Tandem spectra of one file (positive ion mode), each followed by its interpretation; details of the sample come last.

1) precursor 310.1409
40-100% | 120.0808 [C8H10N+] / 207.1128 [C11H15N2O2+] / 235.1079 [C12H15N2O3+ (loss of C2H5NO2)]
10-40% | 84.0818 [C5H10N+] / 104.0516 / 129.1047 / 146.0584 / 208.1157 / 310.1447
0-10% | 84.0451 [C4H6NO+] / 87.0541 / 144.0830 / 196.1078 [C9H14N3O2+] / 280.7833 / 281.1112 / 292.0622 / 293.1330 / 302.1385
What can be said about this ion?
Ion formula probably C14H20N3O5+. Confidence 0.55. It comes off at 1.5 min.
Candidates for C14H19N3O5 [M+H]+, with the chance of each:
  Ser-Phe-Gly, NC(CO)C(=O)NC(Cc1ccccc1)C(=O)NCC(=O)O 0.32
  Phe-Ser-Gly, NC(Cc1ccccc1)C(=O)NC(CO)C(=O)NCC(=O)O 0.06
  not listed 0.62

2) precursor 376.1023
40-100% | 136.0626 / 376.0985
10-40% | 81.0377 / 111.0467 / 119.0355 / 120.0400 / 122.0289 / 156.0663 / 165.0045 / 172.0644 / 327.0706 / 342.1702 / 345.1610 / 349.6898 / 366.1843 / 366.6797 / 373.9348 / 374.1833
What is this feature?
Low-mass fragments fit 156.0663 C7H10NO3+, 119.0355 C5H3N4+. No confident formula. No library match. It comes off at 1.4 min.

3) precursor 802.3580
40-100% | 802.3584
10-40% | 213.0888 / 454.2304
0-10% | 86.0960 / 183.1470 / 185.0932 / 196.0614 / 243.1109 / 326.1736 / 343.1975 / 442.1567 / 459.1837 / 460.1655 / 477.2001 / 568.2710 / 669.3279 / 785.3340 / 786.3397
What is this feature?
Precursor loses NH3 to 785.3340. Low-mass fragments fit 86.0960 C5H12N+. No confident formula. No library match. It comes off at 1.5 min.

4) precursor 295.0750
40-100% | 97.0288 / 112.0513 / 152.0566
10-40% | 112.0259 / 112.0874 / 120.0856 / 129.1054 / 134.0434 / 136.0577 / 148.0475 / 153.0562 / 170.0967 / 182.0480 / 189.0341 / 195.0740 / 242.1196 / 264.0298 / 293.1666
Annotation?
Low-mass fragments fit 170.0967 C12H12N+, 97.0288 C5H5O2+. No confident formula. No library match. It comes off at 1.3 min.

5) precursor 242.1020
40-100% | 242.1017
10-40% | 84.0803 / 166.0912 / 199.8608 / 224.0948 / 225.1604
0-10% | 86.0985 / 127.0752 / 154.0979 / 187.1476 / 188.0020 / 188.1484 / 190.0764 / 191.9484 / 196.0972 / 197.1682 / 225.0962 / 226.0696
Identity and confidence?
Precursor loses CH2O2 to 196.0972. Low-mass fragments fit 84.0803 C5H10N+. No confident formula. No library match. It comes off at 1.4 min.

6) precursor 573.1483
40-100% | 136.0625 [C5H6N5+]
10-40% | 112.0525 / 573.1494 [precursor]
0-10% | 97.0270 / 137.0647 / 227.0674 / 348.0673 / 424.0931 / 444.0764
Best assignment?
Ion formula probably C19H26N8O11P+. Confidence 0.79. It comes off at 1.3 min.
Candidates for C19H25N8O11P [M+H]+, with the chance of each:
  Nc1ccn(C2OC(COP(=O)(O)OC3C(CO)OC(n4cnc5c(N)ncnc54)C3O)C(O)C2O)c(=O)n1 0.09
  Nc1ccn(C2OC(COP(=O)(O)OC3C(O)C(CO)OC3n3cnc4c(N)ncnc43)C(O)C2O)c(=O)n1 0.09
  CpA, Nc1ccn(C2OC(CO)C(OP(=O)(O)OCC3OC(n4cnc5c(N)ncnc54)C(O)C3O)C2O)c(=O)n1 0.09
  not listed 0.73

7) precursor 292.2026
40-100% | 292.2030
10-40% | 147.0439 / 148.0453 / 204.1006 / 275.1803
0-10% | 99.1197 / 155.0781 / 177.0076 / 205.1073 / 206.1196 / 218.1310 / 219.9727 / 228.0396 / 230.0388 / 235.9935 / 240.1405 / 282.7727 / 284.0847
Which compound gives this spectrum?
Ion formula probably C16H26N3O2+. It comes off at 1.3 min.

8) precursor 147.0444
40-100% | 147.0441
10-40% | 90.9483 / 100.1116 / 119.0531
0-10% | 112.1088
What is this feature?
Ion formula probably C9H7O2+. It comes off at 1.3 min.

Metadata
Mass spectrometer: maXis
Run type: pooled QC
Project: CalTech murine model autism study
